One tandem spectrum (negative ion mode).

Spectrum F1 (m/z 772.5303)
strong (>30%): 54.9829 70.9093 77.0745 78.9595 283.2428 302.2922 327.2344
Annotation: Ion C45H75NO7P-, likely [M-H]- of C45H76NO7P; structure open. Eluted at 14.0 min. Energy setting: 40.

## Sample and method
Source: Mus musculus
Mass spectrometer: Thermo Q Exactive HF hybrid Orbitrap
Run details: material: anterior cingulate cortex; genotype: Shank3b knockout; sample source: Anterior Cingulate Cortex; chromatography: Reversed phase; Thermo Hypersil GOLD aQ (100 x 2.1mm,1.9um); treatment: KO
Data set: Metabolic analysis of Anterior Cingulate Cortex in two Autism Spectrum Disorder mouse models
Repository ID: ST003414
